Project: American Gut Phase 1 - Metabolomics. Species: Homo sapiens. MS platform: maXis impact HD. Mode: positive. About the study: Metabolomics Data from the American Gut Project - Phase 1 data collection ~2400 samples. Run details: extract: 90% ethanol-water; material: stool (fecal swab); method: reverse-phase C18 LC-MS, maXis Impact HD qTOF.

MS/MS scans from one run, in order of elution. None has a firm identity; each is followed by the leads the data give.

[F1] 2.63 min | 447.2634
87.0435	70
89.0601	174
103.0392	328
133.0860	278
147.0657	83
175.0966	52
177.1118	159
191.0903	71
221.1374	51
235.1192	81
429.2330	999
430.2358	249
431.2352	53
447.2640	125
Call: Fragments with one fitting formula: 147.0657 C6H11O4+, 133.0860 C6H13O3+, 103.0392 C4H7O3+, 89.0601 C4H9O2+. Often a marker: 133.0860 (polyethylene glycol unit), 89.0601 (polyethylene glycol unit); isomers are possible.

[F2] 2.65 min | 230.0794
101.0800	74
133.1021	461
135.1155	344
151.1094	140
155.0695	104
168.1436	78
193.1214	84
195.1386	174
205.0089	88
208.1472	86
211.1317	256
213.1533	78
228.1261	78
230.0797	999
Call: Ion formula C11H13NNaO3+; adduct and structure open. Another ion of the same compound would help confirm this.

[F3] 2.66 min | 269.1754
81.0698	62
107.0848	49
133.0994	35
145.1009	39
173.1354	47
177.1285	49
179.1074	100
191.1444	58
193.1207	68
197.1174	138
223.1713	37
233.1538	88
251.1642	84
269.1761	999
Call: Precursor loses H2O to 251.1642, 2 H2O to 233.1538. Fragments with one fitting formula: 81.0698 C6H9+.

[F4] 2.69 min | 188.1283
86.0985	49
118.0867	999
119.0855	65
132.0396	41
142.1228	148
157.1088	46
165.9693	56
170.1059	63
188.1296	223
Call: Likely formula C9H17NO3 ([M+H]+, ion C9H18NO3+). A better scan would help confirm this. Estimated probability 0.87.
Peak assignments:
188.1296: C9H18NO3+ precursor
142.1228: C8H16NO+ loss of CH2O2
118.0867: C5H12NO2+ loss of C4H6O

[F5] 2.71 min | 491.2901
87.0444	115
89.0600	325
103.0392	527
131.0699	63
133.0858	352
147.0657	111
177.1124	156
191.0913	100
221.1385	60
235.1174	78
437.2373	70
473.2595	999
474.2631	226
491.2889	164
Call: Fragments with one fitting formula: 147.0657 C6H11O4+, 133.0858 C6H13O3+, 103.0392 C4H7O3+, 89.0600 C4H9O2+, 87.0444 C4H7O2+. Often a marker: 133.0858 (polyethylene glycol unit), 89.0600 (polyethylene glycol unit); isomers are possible.

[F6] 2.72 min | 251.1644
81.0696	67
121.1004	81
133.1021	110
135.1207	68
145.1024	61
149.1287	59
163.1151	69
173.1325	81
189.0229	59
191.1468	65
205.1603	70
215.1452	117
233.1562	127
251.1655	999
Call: Ion formula C15H23O3+; adduct and structure open.

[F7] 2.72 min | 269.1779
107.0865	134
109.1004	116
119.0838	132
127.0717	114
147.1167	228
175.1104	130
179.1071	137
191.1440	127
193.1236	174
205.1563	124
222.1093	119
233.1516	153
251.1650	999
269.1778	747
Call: Fragments with one fitting formula: 147.1167 C11H15+.

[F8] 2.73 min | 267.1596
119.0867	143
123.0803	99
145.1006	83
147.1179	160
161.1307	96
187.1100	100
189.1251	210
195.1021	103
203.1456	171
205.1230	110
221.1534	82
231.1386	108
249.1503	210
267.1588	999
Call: Ion formula C15H23O4+; adduct and structure open.
